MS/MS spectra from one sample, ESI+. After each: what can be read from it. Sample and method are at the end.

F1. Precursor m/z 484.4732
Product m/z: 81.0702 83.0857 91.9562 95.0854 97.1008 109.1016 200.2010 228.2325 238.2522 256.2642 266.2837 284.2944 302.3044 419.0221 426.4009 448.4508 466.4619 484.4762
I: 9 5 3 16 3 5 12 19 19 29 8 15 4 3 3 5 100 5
Probably Cer 30:0;O2, C30H61NO3, as [M+H]+. It comes off at 611 s.
Assigned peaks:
m/z 81.0702 C6H9+
m/z 83.0857 C6H11+
m/z 95.0854 C7H11+
m/z 109.1016 C8H13+
m/z 200.2010 C12H26NO+
m/z 228.2325 C14H30NO+
m/z 238.2522 C16H32N+
m/z 256.2642 C16H34NO+
m/z 266.2837 C18H36N+
m/z 284.2944 C18H38NO+
m/z 448.4508 C30H58NO+ (2 H2O lost)
m/z 466.4619 C30H60NO2+ (H2O lost)
m/z 484.4762 C30H62NO3+ precursor

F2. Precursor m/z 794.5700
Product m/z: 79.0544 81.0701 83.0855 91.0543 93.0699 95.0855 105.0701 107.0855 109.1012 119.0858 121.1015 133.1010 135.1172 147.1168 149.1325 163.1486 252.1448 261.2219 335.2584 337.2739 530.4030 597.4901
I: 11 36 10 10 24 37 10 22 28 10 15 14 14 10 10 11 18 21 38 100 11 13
Tentative composition C45H81NO8P+. It comes off at 619 s.
Assigned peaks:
m/z 79.0544 C6H7+
m/z 81.0701 C6H9+
m/z 83.0855 C6H11+
m/z 91.0543 C7H7+
m/z 93.0699 C7H9+
m/z 95.0855 C7H11+
m/z 105.0701 C8H9+
m/z 107.0855 C8H11+
m/z 109.1012 C8H13+
m/z 119.0858 C9H11+
m/z 121.1015 C9H13+
m/z 133.1010 C10H13+
m/z 135.1172 C10H15+
m/z 147.1168 C11H15+
m/z 149.1325 C11H17+
m/z 163.1486 C12H19+
m/z 261.2219 C18H29O+
m/z 335.2584 C21H35O3+
m/z 337.2739 C21H37O3+

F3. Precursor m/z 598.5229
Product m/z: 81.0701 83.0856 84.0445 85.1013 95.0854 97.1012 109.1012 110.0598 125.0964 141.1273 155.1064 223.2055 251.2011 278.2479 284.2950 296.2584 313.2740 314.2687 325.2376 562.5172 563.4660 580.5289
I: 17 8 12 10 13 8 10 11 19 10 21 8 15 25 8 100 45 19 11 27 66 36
By mass alone: 155.1064 C9H15O2+, 141.1273 C9H17O+, 125.0964 C8H13O+, 110.0598 C6H8NO+, 109.1012 C8H13+, 97.1012 C7H13+, 95.0854 C7H11+, 85.1013 C6H13+, 84.0445 C4H6NO+, 83.0856 C6H11+, 81.0701 C6H9+. No formula scored well. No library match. It comes off at 633 s.

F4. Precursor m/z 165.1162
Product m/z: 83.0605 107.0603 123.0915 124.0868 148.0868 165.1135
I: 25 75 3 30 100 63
No formula scored well. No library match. It comes off at 823 s.

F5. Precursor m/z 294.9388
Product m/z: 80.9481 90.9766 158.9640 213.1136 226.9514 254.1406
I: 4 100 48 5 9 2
Likely inorganic or metal-containing ion. It comes off at 824 s.

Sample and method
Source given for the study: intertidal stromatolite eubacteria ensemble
Mass spectrometer: Q Exactive
Preparation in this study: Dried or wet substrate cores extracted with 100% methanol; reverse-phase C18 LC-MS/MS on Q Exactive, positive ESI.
Setting: Middle of pool
Extract: methanol (100%)
Time: day 2
Material: stromatolite substrate core
Core depth: top
Method: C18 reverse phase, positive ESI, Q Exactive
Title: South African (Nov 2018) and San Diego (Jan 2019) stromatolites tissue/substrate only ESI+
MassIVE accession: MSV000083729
